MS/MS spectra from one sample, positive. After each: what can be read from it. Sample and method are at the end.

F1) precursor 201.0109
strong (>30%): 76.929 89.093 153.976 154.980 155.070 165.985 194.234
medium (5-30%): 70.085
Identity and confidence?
Likely inorganic or metal-containing ion. This scan alone may not settle the call. RT 11.1 min. Collision energy 35.

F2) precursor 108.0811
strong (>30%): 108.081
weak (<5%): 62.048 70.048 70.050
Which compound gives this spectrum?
Ion formula probably C7H10N+. This scan alone may not settle the call. RT 11.2 min. Collision energy 35.

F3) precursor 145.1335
strong (>30%): 83.086 [C6H11+ (loss of CH6N2O)] 100.113 [C6H14N+ (loss of CH3NO)] 121.966 145.134 [C7H17N2O+ precursor]
medium (5-30%): 55.055 [C4H7+ (loss of C3H10N2O)] 117.139 [C6H17N2+ (loss of CO)] 128.107 [C7H14NO+ (loss of NH3)] 139.995
weak (<5%): 55.056 61.991 62.930 70.095 109.076
Best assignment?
C7H17N2O+; most likely C7H16N2O as [M+H]+. No structure assigned. Class: Carboxylic acids and derivatives. RT 11.2 min. Collision energy 35.
Candidates for C7H16N2O [M+H]+, with the chance of each: N-(6-aminohexyl)formamide, NCCCCCCNC=O (in silico), p=11% | something else, p=89%

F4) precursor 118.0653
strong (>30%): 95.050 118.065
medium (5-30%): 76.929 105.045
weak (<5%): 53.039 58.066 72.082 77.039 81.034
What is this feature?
Ion formula probably C8H8N+. RT 11.3 min. Collision energy 35.

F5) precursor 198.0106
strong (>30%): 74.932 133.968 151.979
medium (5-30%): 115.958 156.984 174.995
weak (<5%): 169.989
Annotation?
Likely inorganic or metal-containing ion. RT 11.3 min. Collision energy 35.

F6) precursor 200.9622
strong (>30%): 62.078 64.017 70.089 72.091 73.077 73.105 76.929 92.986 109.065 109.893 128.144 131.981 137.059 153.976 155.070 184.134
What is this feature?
Likely inorganic or metal-containing ion. This scan alone may not settle the call. RT 11.3 min. Collision energy 35.

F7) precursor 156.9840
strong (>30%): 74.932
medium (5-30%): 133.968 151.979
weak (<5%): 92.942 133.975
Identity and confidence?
Likely inorganic or metal-containing ion. RT 11.3 min. Collision energy 35.

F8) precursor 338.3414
strong (>30%): 69.071 [C5H9+] 97.102 [C7H13+] 338.342 [C22H44NO+ precursor]
medium (5-30%): 55.055 [C4H7+] 57.071 [C4H9+] 67.055 [C5H7+] 71.086 [C5H11+] 80.949 81.071 [C6H9+] 83.086 [C6H11+] 85.102 [C6H13+] 93.070 [C7H9+] 95.086 [C7H11+] 97.065 [C6H9O+] 100.076 [C5H10NO+] 107.086 [C8H11+] 109.102 [C8H13+] 111.081 [C7H11O+] 111.117 [C8H15+] 114.092 [C6H12NO+] 121.102 [C9H13+] 123.117 [C9H15+] 125.096 [C8H13O+] 128.107 [C7H14NO+] 135.117 [C10H15+] 149.132 [C11H17+] 303.304 321.315
Identity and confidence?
C22H44NO+; most likely C22H43NO as [M+H]+. No structure assigned. Class: Fatty Acyls. RT 11.3 min. Collision energy 35.

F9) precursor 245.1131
strong (>30%): 245.113 [C10H17N2O5+ precursor]
medium (5-30%): 186.100 230.090 [C9H14N2O5+•]
weak (<5%): 80.948 110.060 128.954 137.071 [C7H9N2O+] 150.079 151.087 [C8H11N2O+ (loss of C2H6O4)] 155.058 155.082 163.087 [C9H11N2O+ (loss of CH6O4)] 168.089 170.082 181.097 184.084 197.092 [C9H13N2O3+ (loss of CH4O2)] 199.108 [C9H15N2O3+ (loss of CH2O2)] 209.092 [C10H13N2O3+ (loss of 2 H2O)] 220.136 227.103
Annotation?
[M+H]+ of C10H16N2O5, probably Palythine, COC1=C(NCC(=O)O)CC(O)(CO)CC1=N. Class: Carboxylic acids and derivatives. RT 11.4 min. Collision energy 35.
Candidates for C10H16N2O5 [M+H]+, with the chance of each: Palythine, COC1=C(NCC(=O)O)CC(O)(CO)CC1=N, p=79% | something else, p=21%

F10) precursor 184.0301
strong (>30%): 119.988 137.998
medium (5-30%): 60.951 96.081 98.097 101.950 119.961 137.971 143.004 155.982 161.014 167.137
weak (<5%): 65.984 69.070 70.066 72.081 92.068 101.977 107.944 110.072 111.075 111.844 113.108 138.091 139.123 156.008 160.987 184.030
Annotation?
Not annotated. RT 11.4 min. Collision energy 35.

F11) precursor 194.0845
strong (>30%): 72.081 [C4H10N+] 135.044 194.085 [C7H16NO3S+ precursor]
medium (5-30%): 58.066 [C3H8N+] 71.074 100.025 123.011 [C3H7O3S+ (loss of C4H9N)] 130.035 141.022 147.080 171.061 189.072
weak (<5%): 56.050 59.050 [C3H7O+] 67.027 70.066 72.986 86.115 112.025 118.035 148.045 156.028 164.037 189.039
Annotation?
Ion formula probably C7H16NO3S+. The spectrum may be mixed. RT 11.4 min. Collision energy 35.

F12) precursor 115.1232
strong (>30%): 72.081 [C4H10N+ (loss of C2H5N)] 115.123 [C6H15N2+ precursor]
medium (5-30%): 55.055 [C4H7+ (loss of C2H8N2)] 98.097 [C6H12N+ (loss of NH3)]
weak (<5%): 58.066 70.066 86.084
What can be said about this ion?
C6H15N2+; most likely C6H14N2 as [M+H]+. No structure assigned. RT 11.4 min. Collision energy 35.
Candidates for C6H14N2 [M+H]+, with the chance of each: 2,4,5-trimethylimidazolidine, CC1NC(C)C(C)N1, p=5% | 2-methyl-1,3-diazepane, CC1NCCCCN1, p=4% | N'-ethenylbutane-1,4-diamine, C=CNCCCCN, p=4% | 2-(aziridin-1-yl)-2-methylpropan-1-amine, CC(C)(CN)N1CC1, p=3% | something else, p=84%

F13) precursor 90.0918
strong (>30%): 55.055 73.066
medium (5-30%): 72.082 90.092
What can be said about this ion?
Mass differences fit NH3 to 73.066, H2O to 72.082, H2O + NH3 to 55.055. RT 11.4 min. Collision energy 35.

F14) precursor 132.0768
strong (>30%): 90.056 [C3H8NO2+ (loss of CH2N2)] 132.077 [C4H10N3O2+ precursor]
weak (<5%): 87.056 114.067
What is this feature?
[M+H]+ of C4H9N3O2, probably Creatine, CN(CC(=O)O)C(=N)N. Class: Carboxylic acids and derivatives. RT 11.4 min. Collision energy 35.
Candidates for C4H9N3O2 [M+H]+, with the chance of each: Creatine, CN(CC(=O)O)C(=N)N, p=86% | something else, p=14%

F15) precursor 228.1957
strong (>30%): 95.086 [C7H11+] 141.001 170.027
medium (5-30%): 53.039 [C4H5+] 55.055 [C4H7+] 67.055 [C5H7+] 69.071 [C5H9+] 71.050 [C4H7O+] 81.071 [C6H9+] 83.086 [C6H11+] 93.071 [C7H9+] 95.050 [C6H7O+] 97.102 [C7H13+] 105.045 107.086 [C8H11+] 109.102 [C8H13+] 123.117 [C9H15+] 128.954 133.101 [C10H13+ (loss of C3H13NO2)] 151.149 [C11H19+ (loss of C2H7NO2)] 158.027 175.148 [C13H19+ (loss of 2 H2O + NH3)] 193.159 [C13H21O+ (loss of H2O + NH3)] 211.170 [C13H23O2+ (loss of NH3)] 216.935 216.948 228.196 [C13H26NO2+ precursor]
weak (<5%): 204.163
What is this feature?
Composition C13H26NO2+; not identified further. The spectrum may be mixed. RT 11.4 min. Collision energy 35.

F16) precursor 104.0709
strong (>30%): 60.082 [C3H10N+ (loss of CO2)] 73.066 86.061 [C4H8NO+ (loss of H2O)] 104.071 [C4H10NO2+ precursor]
medium (5-30%): 55.055 57.034 [C3H5O+ (loss of CH5NO)] 58.066 [C3H8N+ (loss of CH2O2)] 62.930 72.045 [C3H6NO+ (loss of CH4O)] 72.883
weak (<5%): 90.866
Identity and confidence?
[M+H]+ of C4H9NO2; best candidate, uncertain: 3-aminoisobutanoic acid, CC(CN)C(=O)O. Class: Carboxylic acids and derivatives. RT 11.5 min. Collision energy 35.
Candidates for C4H9NO2 [M+H]+, with the chance of each: 3-aminoisobutanoic acid, CC(CN)C(=O)O, p=69% | something else, p=31%

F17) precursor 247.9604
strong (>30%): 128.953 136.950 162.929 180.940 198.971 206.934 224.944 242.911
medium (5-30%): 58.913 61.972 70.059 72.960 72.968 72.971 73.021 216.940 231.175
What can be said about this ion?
Likely inorganic or metal-containing ion. RT 11.5 min. Collision energy 35.

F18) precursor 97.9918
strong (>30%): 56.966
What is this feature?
Likely inorganic or metal-containing ion. This scan alone may not settle the call. RT 11.5 min. Collision energy 35.

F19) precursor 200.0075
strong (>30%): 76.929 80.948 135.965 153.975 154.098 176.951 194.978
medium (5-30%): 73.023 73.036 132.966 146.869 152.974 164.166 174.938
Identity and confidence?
Likely inorganic or metal-containing ion. RT 11.5 min. Collision energy 35.

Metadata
Instrument: Q Exactive
Run details: method: HILIC positive mode DDA; run type: blank
Project: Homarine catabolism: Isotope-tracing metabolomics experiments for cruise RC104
